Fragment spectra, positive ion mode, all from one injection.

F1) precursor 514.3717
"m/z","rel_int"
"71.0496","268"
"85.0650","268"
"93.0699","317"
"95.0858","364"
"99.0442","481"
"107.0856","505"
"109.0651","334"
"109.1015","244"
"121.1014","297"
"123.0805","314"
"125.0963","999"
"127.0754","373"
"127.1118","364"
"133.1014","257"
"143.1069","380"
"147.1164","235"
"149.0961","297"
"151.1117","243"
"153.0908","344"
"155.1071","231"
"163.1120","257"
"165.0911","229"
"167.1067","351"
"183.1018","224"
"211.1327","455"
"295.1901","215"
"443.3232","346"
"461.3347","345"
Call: Ranked ion formulas (unconfirmed): C28H52NO7+ 0.26. Fragments with one fitting formula: 163.1120 C11H15O+, 155.1071 C9H15O2+, 147.1164 C11H15+, 143.1069 C8H15O2+, 109.1015 C8H13+, 109.0651 C7H9O+, 107.0856 C8H11+, 99.0442 C5H7O2+, 95.0858 C7H11+, 93.0699 C7H9+, 85.0650 C5H9O+, 71.0496 C4H7O+. Retention 260 s.

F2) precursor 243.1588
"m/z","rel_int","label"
"71.0497","494","C4H7O+"
"81.0701","525","C6H9+"
"84.9597","999",""
"87.0442","935","C4H7O2+"
"95.0493","866","C6H7O+"
"95.0856","609","C7H11+"
"97.0649","314","C6H9O+"
"99.0442","674","C5H7O2+"
"101.0598","327","C5H9O2+"
"102.9704","298",""
"107.0854","308","C8H11+"
"109.0649","748","C7H9O+"
"119.0856","275","C9H11+"
"123.0806","638",""
"125.0963","293",""
"127.0755","265","C7H11O2+"
"149.0960","539","C10H13O+ (C3H10O3 lost)"
"155.0704","308","C8H11O3+ (C5H12O lost)"
"165.0912","648","C10H13O2+ (C3H10O2 lost)"
"175.0282","642",""
"175.0963","917","C8H15O4+ (C5H8 lost)"
"179.0704","600",""
"179.1071","273","C11H15O2+ (C2H8O2 lost)"
"181.0493","284",""
"203.0231","788",""
"207.0661","314",""
"207.1019","635",""
"207.1390","638","C13H19O2+ (2 H2O lost)"
Call: Ion C13H23O4+, likely [M+H]+ of C13H22O4; structure open. Estimated probability 0.77. Retention 43 s.

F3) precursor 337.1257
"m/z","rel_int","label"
"98.9754","24",""
"99.0442","25",""
"158.9967","28",""
"167.0705","36",""
"217.0483","25",""
"232.0708","999","C11H13NaO4+•"
"233.0744","58",""
"305.0987","235","C14H18NaO6+ (CH4O lost)"
"306.1042","25",""
"319.1518","27",""
"337.1251","519","C15H22NaO7+ precursor"
Call: Ion C15H22NaO7+, likely [M+Na]+ of C15H22O7; structure open. Estimated probability 0.85. Retention 139 s.
Possible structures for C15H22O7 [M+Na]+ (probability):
- COc1cc(C=CCO)cc(OC)c1OC(CO)C(O)CO (in silico), p=0.18
- none of these, p=0.82

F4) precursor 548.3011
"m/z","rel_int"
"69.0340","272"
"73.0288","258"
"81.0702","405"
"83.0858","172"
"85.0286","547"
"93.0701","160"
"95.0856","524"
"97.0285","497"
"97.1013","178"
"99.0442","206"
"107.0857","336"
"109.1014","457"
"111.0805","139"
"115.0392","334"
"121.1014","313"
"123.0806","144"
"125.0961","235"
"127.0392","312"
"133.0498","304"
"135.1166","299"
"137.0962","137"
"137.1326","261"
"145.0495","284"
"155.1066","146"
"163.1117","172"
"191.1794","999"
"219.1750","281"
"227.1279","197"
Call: Ranked ion formulas (unconfirmed): C33H42NO6+ 0.68. Assuming C33H42NO6+: fragment formulas: 227.1279 C12H19O4+, 219.1750 C15H23O+, 191.1794 C14H23+, 163.1117 C11H15O+, 155.1066 C9H15O2+, 145.0495 C6H9O4+, 137.1326 C10H17+, 137.0962 C9H13O+, 133.0498 C5H9O4+, 127.0392 C6H7O3+, 115.0392 C5H7O3+, 111.0805 C7H11O+, 109.1014 C8H13+, 107.0857 C8H11+, 99.0442 C5H7O2+, 97.1013 C7H13+, 97.0285 C5H5O2+, 95.0856 C7H11+, 93.0701 C7H9+, 85.0286 C4H5O2+, 83.0858 C6H11+, 81.0702 C6H9+, 73.0288 C3H5O2+, 69.0340 C4H5O+. Retention 262 s.

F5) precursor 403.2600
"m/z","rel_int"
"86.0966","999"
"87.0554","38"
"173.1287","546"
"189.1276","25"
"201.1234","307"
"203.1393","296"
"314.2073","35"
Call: Ranked ion formulas (unconfirmed): C23H35N2O4+ 0.46. Fragments with one fitting formula: 86.0966 C5H12N+. Often a marker: 86.0966 (leucine or isoleucine immonium); isomers are possible. Retention 125 s.

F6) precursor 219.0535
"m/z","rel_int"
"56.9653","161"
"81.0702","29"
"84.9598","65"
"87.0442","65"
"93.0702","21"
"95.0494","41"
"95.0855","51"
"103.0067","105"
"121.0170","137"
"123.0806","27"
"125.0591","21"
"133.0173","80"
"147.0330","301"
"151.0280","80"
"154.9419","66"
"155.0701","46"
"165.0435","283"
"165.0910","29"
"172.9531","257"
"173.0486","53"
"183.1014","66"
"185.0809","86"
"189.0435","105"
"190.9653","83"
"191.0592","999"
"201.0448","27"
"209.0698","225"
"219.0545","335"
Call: Reads as calcium adduct ion (CaC8H14NO2Na+). Estimated probability 0.56. Retention 42 s.

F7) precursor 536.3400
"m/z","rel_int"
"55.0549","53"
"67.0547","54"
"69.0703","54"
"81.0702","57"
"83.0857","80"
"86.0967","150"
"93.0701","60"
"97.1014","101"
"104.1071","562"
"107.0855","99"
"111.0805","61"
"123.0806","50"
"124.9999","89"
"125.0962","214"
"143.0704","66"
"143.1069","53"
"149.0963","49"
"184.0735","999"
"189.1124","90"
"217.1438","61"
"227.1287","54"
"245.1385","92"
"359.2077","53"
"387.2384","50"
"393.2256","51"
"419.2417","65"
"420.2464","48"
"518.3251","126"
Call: Ranked ion formulas (unconfirmed): C30H50NO5S+ 0.41. Fragments with one fitting formula: 143.1069 C8H15O2+, 143.0704 C7H11O3+, 107.0855 C8H11+, 104.1071 C5H14NO+, 97.1014 C7H13+, 93.0701 C7H9+, 86.0967 C5H12N+, 83.0857 C6H11+, 81.0702 C6H9+, 69.0703 C5H9+, 67.0547 C5H7+, 55.0549 C4H7+. Often a marker: 104.1071 (choline); isomers are possible. Retention 257 s.

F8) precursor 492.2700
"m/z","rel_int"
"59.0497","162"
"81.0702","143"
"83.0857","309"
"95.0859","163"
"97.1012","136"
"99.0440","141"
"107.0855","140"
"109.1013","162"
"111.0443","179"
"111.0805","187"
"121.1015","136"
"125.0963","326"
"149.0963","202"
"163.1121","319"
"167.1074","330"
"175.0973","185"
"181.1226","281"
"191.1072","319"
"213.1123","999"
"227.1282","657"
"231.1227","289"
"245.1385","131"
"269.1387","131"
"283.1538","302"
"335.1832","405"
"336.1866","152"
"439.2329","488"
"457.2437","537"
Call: Fragments with one fitting formula: 163.1121 C11H15O+, 149.0963 C10H13O+, 111.0443 C6H7O2+, 109.1013 C8H13+, 107.0855 C8H11+, 97.1012 C7H13+, 95.0859 C7H11+, 83.0857 C6H11+, 81.0702 C6H9+, 59.0497 C3H7O+. Retention 232 s.

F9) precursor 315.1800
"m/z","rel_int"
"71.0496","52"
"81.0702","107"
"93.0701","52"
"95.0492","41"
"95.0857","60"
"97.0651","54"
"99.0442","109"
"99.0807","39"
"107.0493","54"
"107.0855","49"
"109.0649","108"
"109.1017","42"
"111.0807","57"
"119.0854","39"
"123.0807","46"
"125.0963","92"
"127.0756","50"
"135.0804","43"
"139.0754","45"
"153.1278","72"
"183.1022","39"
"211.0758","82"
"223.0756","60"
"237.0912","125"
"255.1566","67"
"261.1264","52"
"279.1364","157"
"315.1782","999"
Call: Precursor loses C6H10O5 to 153.1278. Fragments with one fitting formula: 153.1278 C10H17O+, 127.0756 C7H11O2+, 119.0854 C9H11+, 111.0807 C7H11O+, 109.1017 C8H13+, 107.0855 C8H11+, 107.0493 C7H7O+, 99.0807 C6H11O+, 99.0442 C5H7O2+, 97.0651 C6H9O+, 95.0857 C7H11+, 93.0701 C7H9+, 81.0702 C6H9+, 71.0496 C4H7O+. Retention 191 s.

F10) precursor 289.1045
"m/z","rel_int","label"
"67.0547","120","C5H7+"
"69.0703","120","C5H9+"
"81.0702","247","C6H9+"
"90.9768","334",""
"93.0702","177","C7H9+"
"95.0495","134","C6H7O+"
"95.0855","160","C7H11+"
"99.0440","178","C5H7O2+"
"105.0700","134","C8H9+"
"107.0856","199","C8H11+"
"109.0650","125","C7H9O+"
"109.1013","188","C8H13+"
"119.0857","135","C9H11+"
"121.0650","138","C8H9O+"
"121.1011","126",""
"123.0804","145",""
"123.1169","134","C9H15+"
"125.0961","109",""
"133.1014","277",""
"135.0804","124","C9H11O+"
"137.0963","108","C9H13O+"
"145.1012","168","C11H13+"
"149.0966","127","C10H13O+"
"151.1120","122","C10H15O+"
"161.0963","122","C11H13O+"
"173.0967","109","C12H13O+"
"249.1465","359",""
"289.1044","999","C14H18NaO5+ precursor"
Call: Ion C14H18NaO5+, likely [M+Na]+ of C14H18O5; structure open. Estimated probability 0.80. Retention 187 s.

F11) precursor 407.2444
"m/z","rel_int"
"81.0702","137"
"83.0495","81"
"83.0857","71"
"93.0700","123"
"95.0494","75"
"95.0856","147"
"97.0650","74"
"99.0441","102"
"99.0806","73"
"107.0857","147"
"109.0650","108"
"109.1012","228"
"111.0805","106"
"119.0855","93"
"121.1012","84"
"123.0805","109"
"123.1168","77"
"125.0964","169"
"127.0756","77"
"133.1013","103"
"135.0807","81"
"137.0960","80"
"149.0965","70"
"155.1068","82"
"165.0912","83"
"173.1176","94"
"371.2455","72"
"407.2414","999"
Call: Ranked ion formulas (unconfirmed): C23H35O6+ 0.59; C24H31N4O2+ 0.35. The first would be C23H34O6 as [M+H]+. Assuming C23H35O6+: fragments: 173.1176 C9H17O3+, 165.0912 C10H13O2+, 155.1068 C9H15O2+, 149.0965 C10H13O+, 137.0960 C9H13O+, 135.0807 C9H11O+, 127.0756 C7H11O2+, 123.1168 C9H15+, 119.0855 C9H11+, 111.0805 C7H11O+, 109.1012 C8H13+, 109.0650 C7H9O+, 107.0857 C8H11+, 99.0806 C6H11O+, 99.0441 C5H7O2+, 97.0650 C6H9O+, 95.0856 C7H11+, 95.0494 C6H7O+, 93.0700 C7H9+, 83.0857 C6H11+, 83.0495 C5H7O+, 81.0702 C6H9+. Retention 236 s.

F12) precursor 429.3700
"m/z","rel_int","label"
"50.9522","44",""
"68.9968","58","C3HO2+"
"69.0704","127","C5H9+"
"81.0701","143","C6H9+"
"95.0855","129","C7H11+"
"97.1012","94","C7H13+"
"107.0856","96","C8H11+"
"109.1013","88","C8H13+"
"123.1168","79","C9H15+"
"133.1014","109",""
"135.1174","63",""
"137.1331","65","C10H17+"
"157.1017","71","C12H13+"
"171.9711","63",""
"175.1116","110","C12H15O+"
"320.2230","70",""
"393.6698","66",""
"411.3626","310","C29H47O+ (H2O lost)"
"429.3730","999","C29H49O2+ precursor"
Call: Ion formula C29H49O2+; adduct and structure open. This scan alone may not settle the call. Estimated probability 0.93. Retention 15 s.

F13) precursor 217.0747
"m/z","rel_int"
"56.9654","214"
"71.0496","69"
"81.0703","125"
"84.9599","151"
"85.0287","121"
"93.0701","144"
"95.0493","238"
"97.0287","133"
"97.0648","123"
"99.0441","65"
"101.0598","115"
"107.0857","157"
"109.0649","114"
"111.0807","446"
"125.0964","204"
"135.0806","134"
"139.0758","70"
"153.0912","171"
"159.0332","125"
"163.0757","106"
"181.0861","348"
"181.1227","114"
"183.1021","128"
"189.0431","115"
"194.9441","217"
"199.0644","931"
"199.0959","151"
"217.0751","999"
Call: Precursor loses H2O to 199.0644, C2H4 to 189.0431. Fragments with one fitting formula: 111.0807 C7H11O+, 109.0649 C7H9O+, 107.0857 C8H11+, 97.0287 C5H5O2+, 95.0493 C6H7O+, 93.0701 C7H9+, 85.0287 C4H5O2+, 81.0703 C6H9+, 71.0496 C4H7O+. Retention 57 s.

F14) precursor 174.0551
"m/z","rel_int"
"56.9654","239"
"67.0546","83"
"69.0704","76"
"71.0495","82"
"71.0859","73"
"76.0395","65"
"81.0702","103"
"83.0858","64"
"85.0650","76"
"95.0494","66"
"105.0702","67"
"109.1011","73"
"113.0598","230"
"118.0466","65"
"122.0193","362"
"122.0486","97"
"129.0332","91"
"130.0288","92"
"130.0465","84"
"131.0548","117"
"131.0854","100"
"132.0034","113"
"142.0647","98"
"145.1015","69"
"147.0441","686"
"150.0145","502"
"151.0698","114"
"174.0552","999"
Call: Ion C10H8NO2+, likely [M+H]+ of C10H7NO2; structure open. Retention 134 s.

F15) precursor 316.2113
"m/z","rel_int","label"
"67.0548","27",""
"81.0698","37","C6H9+"
"85.0647","47","C5H9O+"
"99.0441","72","C5H7O2+"
"102.0914","49","C5H12NO+"
"123.1172","71","C9H15+"
"139.0744","32",""
"148.0784","33",""
"151.0767","37",""
"159.0655","205","C7H11O4+"
"167.1934","33",""
"176.0920","232","C7H14NO4+"
"216.1232","706","C10H18NO4+"
"229.0022","61",""
"247.0138","67",""
"316.2121","999","C16H30NO5+ precursor"
Call: [M+H]+ of C16H29NO5; best candidate, uncertain: COC(=O)CCC(=O)OCCN1C(C)(C)CC(O)CC1(C)C. Estimated probability 0.63. Retention 43 s.
Possible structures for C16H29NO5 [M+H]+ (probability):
- COC(=O)CCC(=O)OCCN1C(C)(C)CC(O)CC1(C)C, p=0.63
- C=C(CC(=O)OC)OOCCN1C(C)(C)CC(O)CC1(C)C, p=0.06
- COC(=O)CCC(=O)OCCN1C(C)(C)CCC(O)C1(C)C, p=0.03
- none of these, p=0.28

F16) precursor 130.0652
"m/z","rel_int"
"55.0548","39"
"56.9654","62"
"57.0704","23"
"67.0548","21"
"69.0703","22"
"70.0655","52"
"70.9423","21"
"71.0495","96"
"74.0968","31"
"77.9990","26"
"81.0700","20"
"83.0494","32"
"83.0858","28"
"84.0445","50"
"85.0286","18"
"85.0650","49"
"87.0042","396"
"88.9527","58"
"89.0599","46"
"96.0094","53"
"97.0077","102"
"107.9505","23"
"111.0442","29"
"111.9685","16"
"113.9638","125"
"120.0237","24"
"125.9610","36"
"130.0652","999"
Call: Ion formula C9H8N+; adduct and structure open. Possibly formed in the source. Retention 42 s.

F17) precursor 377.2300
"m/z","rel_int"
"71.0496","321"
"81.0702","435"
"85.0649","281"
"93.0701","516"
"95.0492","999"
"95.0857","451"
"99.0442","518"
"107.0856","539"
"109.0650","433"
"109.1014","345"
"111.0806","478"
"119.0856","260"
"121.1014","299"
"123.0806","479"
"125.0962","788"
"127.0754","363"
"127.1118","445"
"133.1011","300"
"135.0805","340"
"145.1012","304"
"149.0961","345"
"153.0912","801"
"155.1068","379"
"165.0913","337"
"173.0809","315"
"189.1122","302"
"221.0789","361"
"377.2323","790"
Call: Ranked ion formulas (unconfirmed): C20H34NaO5+ 0.09. Fragments with one fitting formula: 145.1012 C11H13+, 119.0856 C9H11+, 109.1014 C8H13+, 109.0650 C7H9O+, 107.0856 C8H11+, 95.0857 C7H11+, 93.0701 C7H9+, 85.0649 C5H9O+, 81.0702 C6H9+, 71.0496 C4H7O+. Retention 205 s.

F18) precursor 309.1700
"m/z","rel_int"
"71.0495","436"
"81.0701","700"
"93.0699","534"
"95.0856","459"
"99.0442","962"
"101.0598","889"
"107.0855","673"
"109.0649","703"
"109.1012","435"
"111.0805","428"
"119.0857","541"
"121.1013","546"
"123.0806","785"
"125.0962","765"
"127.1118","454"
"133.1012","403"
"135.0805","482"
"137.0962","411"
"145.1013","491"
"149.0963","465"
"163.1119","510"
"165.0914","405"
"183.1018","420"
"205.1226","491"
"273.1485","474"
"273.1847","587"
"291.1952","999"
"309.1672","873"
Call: Precursor loses 2 H2O to 273.1485, C6H10O4 to 163.1119. Fragments with one fitting formula: 145.1013 C11H13+, 119.0857 C9H11+, 109.1012 C8H13+, 107.0855 C8H11+, 101.0598 C5H9O2+, 95.0856 C7H11+, 93.0699 C7H9+, 81.0701 C6H9+, 71.0495 C4H7O+. Retention 197 s.

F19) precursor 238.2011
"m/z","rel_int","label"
"59.0497","823","C3H7O+"
"71.0494","235","C4H7O+"
"83.0858","614","C6H11+"
"89.0598","339","C4H9O2+"
"93.0701","228","C7H9+"
"95.0496","374","C6H7O+"
"97.0649","242","C6H9O+"
"99.0440","510","C5H7O2+"
"109.0648","465","C7H9O+"
"111.0805","999","C7H11O+"
"117.0910","365","C6H13O2+"
"121.0647","229",""
"123.0807","310",""
"125.0602","387",""
"129.0911","554","C7H13O2+"
"133.1010","306",""
"135.0804","258",""
"144.0809","479",""
"161.0967","290",""
"163.0753","279",""
"175.0755","244",""
"179.0701","276",""
"179.1066","342",""
"193.0848","238",""
"193.1434","254","C9H21O4+ (C2H7N lost)"
"203.1065","266",""
"203.1280","533",""
"221.1161","591",""
Call: Ion C11H28NO4+, likely [M+NH4]+ of C11H24O4; structure open. Class: Organooxygen compounds. This scan alone may not settle the call. Estimated probability 0.74. Retention 109 s.

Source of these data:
Species: Homo sapiens
MS platform: Q Exactive
Clinical group: healthy
Material: oral cavity
Extract: ethanol-water (9:1)
Method: C18 positive ESI, Q Exactive
Title: Amerindians UrbanizationGradient
